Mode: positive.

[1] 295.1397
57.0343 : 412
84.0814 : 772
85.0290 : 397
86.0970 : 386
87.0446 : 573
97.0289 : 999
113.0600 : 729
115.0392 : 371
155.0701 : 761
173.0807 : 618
Tentative composition C13H19N4O4+. Another ion of the same compound would help confirm this. Eluted at 0.4 min.
Assigned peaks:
- 173.0807 = C8H13O4+
- 155.0701 = C8H11O3+
- 115.0392 = C5H7O3+
- 113.0600 = C6H9O2+
- 97.0289 = C5H5O2+
- 87.0446 = C4H7O2+
- 86.0970 = C5H12N+
- 85.0290 = C4H5O2+
- 84.0814 = C5H10N+
- 57.0343 = C3H5O+

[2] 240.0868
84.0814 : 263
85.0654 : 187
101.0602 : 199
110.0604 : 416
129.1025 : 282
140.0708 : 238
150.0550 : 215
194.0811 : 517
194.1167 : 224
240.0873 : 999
Likely formula C11H13NO5 ([M+H]+, ion C11H14NO5+). Eluted at 0.4 min.
Assigned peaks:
- 240.0873 = C11H14NO5+ (precursor)
- 194.0811 = C10H12NO3+ (CH2O2 lost)
- 150.0550 = C8H8NO2+ (C3H6O3 lost)
- 140.0708 = C7H10NO2+
- 110.0604 = C6H8NO+
- 101.0602 = C5H9O2+
- 85.0654 = C5H9O+
- 84.0814 = C5H10N+

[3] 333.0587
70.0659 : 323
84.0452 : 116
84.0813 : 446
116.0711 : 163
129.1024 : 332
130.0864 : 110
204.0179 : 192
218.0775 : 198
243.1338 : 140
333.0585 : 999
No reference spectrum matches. No formula scored well. By mass alone: 130.0864 C6H12NO2+, 129.1024 C6H13N2O+, 116.0711 C5H10NO2+, 84.0813 C5H10N+. Commonly read as 84.0813 (lysine or pipecolate immonium), though other structures fit. Eluted at 0.3 min.

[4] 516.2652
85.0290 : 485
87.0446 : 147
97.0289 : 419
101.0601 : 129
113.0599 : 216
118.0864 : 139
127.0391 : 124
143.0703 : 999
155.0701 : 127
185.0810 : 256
Tentative composition C21H42NO13+. Eluted at 0.6 min.
Assigned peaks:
- 185.0810 = C9H13O4+
- 155.0701 = C8H11O3+
- 143.0703 = C7H11O3+
- 127.0391 = C6H7O3+
- 118.0864 = C5H12NO2+
- 113.0599 = C6H9O2+
- 101.0601 = C5H9O2+
- 97.0289 = C5H5O2+
- 87.0446 = C4H7O2+
- 85.0290 = C4H5O2+

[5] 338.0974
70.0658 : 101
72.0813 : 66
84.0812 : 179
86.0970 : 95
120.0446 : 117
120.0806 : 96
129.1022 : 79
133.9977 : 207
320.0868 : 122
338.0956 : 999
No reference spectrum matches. Candidate ion formulas, none certain: C13H13N7NaO3+ 0.08. Precursor loses H2O to 320.0868. By mass alone: 129.1022 C6H13N2O+, 120.0806 C8H10N+, 86.0970 C5H12N+, 84.0812 C5H10N+, 72.0813 C4H10N+, 70.0658 C4H8N+. Commonly read as 120.0806 (phenylalanine immonium), 86.0970 (leucine or isoleucine immonium), 84.0812 (lysine or pipecolate immonium), though other structures fit. Eluted at 0.6 min.

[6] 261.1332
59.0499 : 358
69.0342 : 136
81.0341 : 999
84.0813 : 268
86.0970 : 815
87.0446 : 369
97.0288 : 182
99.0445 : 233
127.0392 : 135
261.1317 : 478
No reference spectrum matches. No formula scored well. By mass alone: 127.0392 C6H7O3+, 99.0445 C5H7O2+, 97.0288 C5H5O2+, 87.0446 C4H7O2+, 86.0970 C5H12N+, 84.0813 C5H10N+, 81.0341 C5H5O+. Commonly read as 86.0970 (leucine or isoleucine immonium), 84.0813 (lysine or pipecolate immonium), though other structures fit. Eluted at 0.5 min.

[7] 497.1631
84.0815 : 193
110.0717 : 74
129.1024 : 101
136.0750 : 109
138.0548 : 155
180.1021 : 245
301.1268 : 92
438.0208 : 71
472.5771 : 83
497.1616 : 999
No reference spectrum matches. No formula scored well. By mass alone: 138.0548 C7H8NO2+, 129.1024 C6H13N2O+, 110.0717 C5H8N3+, 84.0815 C5H10N+. Commonly read as 110.0717 (histidine immonium), 84.0815 (lysine or pipecolate immonium), though other structures fit. Eluted at 0.4 min.

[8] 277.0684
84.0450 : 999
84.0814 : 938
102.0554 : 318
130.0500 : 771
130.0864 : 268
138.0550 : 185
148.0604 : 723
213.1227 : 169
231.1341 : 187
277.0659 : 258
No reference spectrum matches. No formula scored well. By mass alone: 138.0550 C7H8NO2+, 130.0864 C6H12NO2+, 130.0500 C5H8NO3+, 102.0554 C4H8NO2+, 84.0814 C5H10N+, 84.0450 C4H6NO+. Commonly read as 84.0814 (lysine or pipecolate immonium), 84.0450 (glutamate or glutamine fragment), though other structures fit. Eluted at 0.3 min.

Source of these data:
Species: Homo sapiens
Instrument: Q Exactive
Run details: extract: methanol-water (1:1); time: visit T1; clinical group: rheumatoid arthritis; method: C18 reverse phase, ESI positive, Q Exactive; treatment: anti-inflammatory diet; material: feces
Project: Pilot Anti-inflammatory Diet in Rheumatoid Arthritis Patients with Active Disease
